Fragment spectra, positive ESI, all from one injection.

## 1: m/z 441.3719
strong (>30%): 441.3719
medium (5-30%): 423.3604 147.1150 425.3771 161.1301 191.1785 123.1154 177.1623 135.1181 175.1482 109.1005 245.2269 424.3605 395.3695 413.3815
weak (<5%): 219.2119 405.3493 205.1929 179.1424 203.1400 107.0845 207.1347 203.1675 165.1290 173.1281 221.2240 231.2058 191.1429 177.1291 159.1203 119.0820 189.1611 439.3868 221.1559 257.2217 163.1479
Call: Ion C30H49O2+, likely [M+H]+ of C30H48O2; structure open. Likely class: Prenol lipids. RT 782 s.
Annotated peaks: m/z 107.0845 C8H11+ | m/z 109.1005 C8H13+ | m/z 123.1154 C9H15+ | m/z 135.1181 C10H15+ | m/z 147.1150 C11H15+ | m/z 163.1479 C12H19+ | m/z 165.1290 C11H17O+ | m/z 175.1482 C13H19+ | m/z 177.1291 C12H17O+ | m/z 177.1623 C13H21+ | m/z 179.1424 C12H19O+ | m/z 191.1429 C13H19O+ | m/z 191.1785 C14H23+ | m/z 205.1929 C15H25+ | m/z 219.2119 C16H27+ | m/z 221.2240 C16H29+ | m/z 245.2269 C18H29+ | m/z 395.3695 C29H47+ (loss of CH2O2) | m/z 405.3493 C30H45+ (loss of 2 H2O) | m/z 413.3815 C29H49O+ (loss of CO) | m/z 423.3604 C30H47O+ (loss of H2O) | m/z 441.3719 C30H49O2+ precursor

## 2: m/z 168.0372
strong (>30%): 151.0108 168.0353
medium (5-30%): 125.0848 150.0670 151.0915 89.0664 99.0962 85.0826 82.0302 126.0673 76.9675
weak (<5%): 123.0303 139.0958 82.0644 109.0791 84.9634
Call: Ranked ion formulas (unconfirmed): C4H7N3NaO3+ (score 0.15, explains 33%). Neutral losses: NH3 to 151.0108. RT 786 s.

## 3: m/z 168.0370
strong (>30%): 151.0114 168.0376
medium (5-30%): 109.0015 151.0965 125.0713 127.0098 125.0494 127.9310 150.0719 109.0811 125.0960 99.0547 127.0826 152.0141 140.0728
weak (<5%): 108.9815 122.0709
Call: Ranked ion formulas (unconfirmed): C4H7N3NaO3+ (score 0.23, explains 39%). Neutral losses: NH3 to 151.0114. RT 787 s.

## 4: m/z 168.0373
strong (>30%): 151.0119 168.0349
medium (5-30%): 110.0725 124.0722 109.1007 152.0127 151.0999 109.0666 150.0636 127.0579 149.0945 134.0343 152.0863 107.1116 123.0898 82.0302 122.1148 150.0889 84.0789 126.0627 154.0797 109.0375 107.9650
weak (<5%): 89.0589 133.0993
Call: Neutral losses: NH3 to 151.0119. RT 789 s.

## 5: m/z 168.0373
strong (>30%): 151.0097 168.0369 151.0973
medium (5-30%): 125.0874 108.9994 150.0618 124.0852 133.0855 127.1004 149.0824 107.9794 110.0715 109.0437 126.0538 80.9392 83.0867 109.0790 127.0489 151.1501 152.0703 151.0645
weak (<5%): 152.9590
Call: Neutral losses: NH3 to 151.0097. RT 790 s.

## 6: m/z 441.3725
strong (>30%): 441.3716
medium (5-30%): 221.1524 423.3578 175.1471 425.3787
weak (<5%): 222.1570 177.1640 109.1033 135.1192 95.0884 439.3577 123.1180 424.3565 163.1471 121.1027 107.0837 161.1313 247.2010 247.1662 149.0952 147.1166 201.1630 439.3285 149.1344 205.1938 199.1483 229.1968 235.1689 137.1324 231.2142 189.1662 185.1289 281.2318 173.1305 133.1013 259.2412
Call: Ion C30H49O2+, likely [M+H]+ of C30H48O2; structure open. RT 791 s.
Annotated peaks: m/z 107.0837 C8H11+ | m/z 121.1027 C9H13+ | m/z 123.1180 C9H15+ | m/z 133.1013 C10H13+ | m/z 137.1324 C10H17+ | m/z 147.1166 C11H15+ | m/z 149.0952 C10H13O+ | m/z 161.1313 C12H17+ | m/z 163.1471 C12H19+ | m/z 173.1305 C13H17+ | m/z 175.1471 C13H19+ | m/z 177.1640 C13H21+ | m/z 199.1483 C15H19+ | m/z 201.1630 C15H21+ | m/z 205.1938 C15H25+ | m/z 221.1524 C14H21O2+ | m/z 229.1968 C17H25+ | m/z 235.1689 C15H23O2+ | m/z 247.1662 C16H23O2+ | m/z 259.2412 C19H31+ | m/z 423.3578 C30H47O+ (loss of H2O) | m/z 441.3716 C30H49O2+ precursor

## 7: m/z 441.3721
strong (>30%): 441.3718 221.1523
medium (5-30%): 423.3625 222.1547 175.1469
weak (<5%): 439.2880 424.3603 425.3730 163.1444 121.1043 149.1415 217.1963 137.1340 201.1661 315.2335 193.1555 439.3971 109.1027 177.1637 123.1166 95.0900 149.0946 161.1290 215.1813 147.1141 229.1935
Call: Ion C30H49O2+, likely [M+H]+ of C30H48O2; structure open. This scan alone may not settle the call. RT 792 s.
Annotated peaks: m/z 109.1027 C8H13+ | m/z 123.1166 C9H15+ | m/z 137.1340 C10H17+ | m/z 149.0946 C10H13O+ | m/z 175.1469 C13H19+ | m/z 177.1637 C13H21+ | m/z 215.1813 C16H23+ | m/z 217.1963 C16H25+ | m/z 221.1523 C14H21O2+ | m/z 229.1935 C17H25+ | m/z 315.2335 C21H31O2+ | m/z 423.3625 C30H47O+ (loss of H2O) | m/z 441.3718 C30H49O2+ precursor

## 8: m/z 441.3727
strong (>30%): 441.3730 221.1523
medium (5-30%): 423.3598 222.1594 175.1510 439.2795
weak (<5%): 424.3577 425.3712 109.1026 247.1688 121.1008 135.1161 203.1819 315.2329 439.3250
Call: Ion C30H49O2+, likely [M+H]+ of C30H48O2; structure open. This scan alone may not settle the call. RT 792 s.
Annotated peaks: m/z 109.1026 C8H13+ | m/z 121.1008 C9H13+ | m/z 135.1161 C10H15+ | m/z 221.1523 C14H21O2+ | m/z 247.1688 C16H23O2+ | m/z 315.2329 C21H31O2+ | m/z 423.3598 C30H47O+ (loss of H2O) | m/z 441.3730 C30H49O2+ precursor

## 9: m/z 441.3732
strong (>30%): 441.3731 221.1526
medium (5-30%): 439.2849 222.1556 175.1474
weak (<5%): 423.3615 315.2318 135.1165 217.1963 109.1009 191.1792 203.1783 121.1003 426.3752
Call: Ion C30H49O2+, likely [M+H]+ of C30H48O2; structure open. This scan alone may not settle the call. RT 793 s.
Annotated peaks: m/z 109.1009 C8H13+ | m/z 121.1003 C9H13+ | m/z 135.1165 C10H15+ | m/z 175.1474 C13H19+ | m/z 191.1792 C14H23+ | m/z 203.1783 C15H23+ | m/z 217.1963 C16H25+ | m/z 221.1526 C14H21O2+ | m/z 315.2318 C21H31O2+ | m/z 423.3615 C30H47O+ (loss of H2O) | m/z 441.3731 C30H49O2+ precursor

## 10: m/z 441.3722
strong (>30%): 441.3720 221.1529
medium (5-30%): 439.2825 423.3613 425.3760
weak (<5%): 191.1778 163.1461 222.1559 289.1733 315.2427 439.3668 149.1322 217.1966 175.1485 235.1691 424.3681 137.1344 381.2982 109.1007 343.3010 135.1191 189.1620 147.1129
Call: Ion C30H49O2+, likely [M+H]+ of C30H48O2; structure open. RT 794 s.
Annotated peaks: m/z 109.1007 C8H13+ | m/z 149.1322 C11H17+ | m/z 163.1461 C12H19+ | m/z 175.1485 C13H19+ | m/z 189.1620 C14H21+ | m/z 191.1778 C14H23+ | m/z 217.1966 C16H25+ | m/z 221.1529 C14H21O2+ | m/z 235.1691 C15H23O2+ | m/z 343.3010 C24H39O+ (loss of C6H10O) | m/z 423.3613 C30H47O+ (loss of H2O) | m/z 441.3720 C30H49O2+ precursor

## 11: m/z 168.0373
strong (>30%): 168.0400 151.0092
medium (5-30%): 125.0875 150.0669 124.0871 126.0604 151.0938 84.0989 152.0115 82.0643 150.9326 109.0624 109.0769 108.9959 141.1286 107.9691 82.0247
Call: Neutral losses: NH3 to 151.0092. RT 794 s.

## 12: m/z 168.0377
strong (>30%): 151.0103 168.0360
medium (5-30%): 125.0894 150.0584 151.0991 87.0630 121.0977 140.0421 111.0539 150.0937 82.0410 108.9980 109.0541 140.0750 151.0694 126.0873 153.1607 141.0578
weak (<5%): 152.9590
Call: Ranked ion formulas (unconfirmed): C4H7N3NaO3+ (score 0.08, explains 26%). Neutral losses: NH3 to 151.0103. RT 795 s.

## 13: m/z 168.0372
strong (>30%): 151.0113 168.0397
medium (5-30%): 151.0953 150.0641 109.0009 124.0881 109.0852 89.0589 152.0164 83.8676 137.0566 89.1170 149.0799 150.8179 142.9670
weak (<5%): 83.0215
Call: Ranked ion formulas (unconfirmed): C4H7N3NaO3+ (score 0.08, explains 36%). Neutral losses: NH3 to 151.0113. Low-mass fragments fit 89.0589 C4H9O2+. RT 795 s.

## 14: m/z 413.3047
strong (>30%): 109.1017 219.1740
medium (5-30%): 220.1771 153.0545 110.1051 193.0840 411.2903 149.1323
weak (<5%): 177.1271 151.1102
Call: Tentative composition C27H41O3+. RT 796 s.
Chance of each structure for C27H40O3 [M+H]+: CCCCC=CC(C)=CC=CC(=O)OC1CCC2CC(=O)C(=C(C)C)CC2(C)C1C (in silico): 0.08 | CC=CCCC=CCCC=CC(=O)OC(=O)C=C(C)CCC=C(C)CCC=C(C)C: 0.06 | not listed: 0.86
Annotated peaks: m/z 109.1017 C8H13+ | m/z 149.1323 C11H17+ | m/z 151.1102 C10H15O+ | m/z 153.0545 C8H9O3+ | m/z 177.1271 C12H17O+ | m/z 193.0840 C11H13O3+ | m/z 219.1740 C15H23O+

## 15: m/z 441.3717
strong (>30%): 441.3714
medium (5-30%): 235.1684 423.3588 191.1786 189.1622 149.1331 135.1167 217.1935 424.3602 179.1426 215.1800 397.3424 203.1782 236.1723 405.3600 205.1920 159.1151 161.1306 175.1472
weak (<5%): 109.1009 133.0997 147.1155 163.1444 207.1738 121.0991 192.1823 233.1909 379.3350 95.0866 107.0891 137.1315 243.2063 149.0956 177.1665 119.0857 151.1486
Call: Ion C30H49O2+, likely [M+H]+ of C30H48O2; structure open. Likely class: Prenol lipids. This scan alone may not settle the call. RT 797 s.
Annotated peaks: m/z 95.0866 C7H11+ | m/z 109.1009 C8H13+ | m/z 119.0857 C9H11+ | m/z 121.0991 C9H13+ | m/z 133.0997 C10H13+ | m/z 135.1167 C10H15+ | m/z 137.1315 C10H17+ | m/z 147.1155 C11H15+ | m/z 149.0956 C10H13O+ | m/z 149.1331 C11H17+ | m/z 151.1486 C11H19+ | m/z 159.1151 C12H15+ | m/z 161.1306 C12H17+ | m/z 175.1472 C13H19+ | m/z 179.1426 C12H19O+ | m/z 189.1622 C14H21+ | m/z 191.1786 C14H23+ | m/z 203.1782 C15H23+ | m/z 207.1738 C14H23O+ | m/z 215.1800 C16H23+ | m/z 217.1935 C16H25+ | m/z 233.1909 C16H25O+ | m/z 235.1684 C15H23O2+ | m/z 379.3350 C28H43+ (loss of C2H6O2) | m/z 397.3424 C28H45O+ (loss of C2H4O) | m/z 423.3588 C30H47O+ (loss of H2O) | m/z 441.3714 C30H49O2+ precursor

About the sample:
Instrument: Maxis II q-TOF
Preparation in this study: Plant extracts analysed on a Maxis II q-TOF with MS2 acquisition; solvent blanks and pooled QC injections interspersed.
Run type: pooled QC
Title: Various plant parts
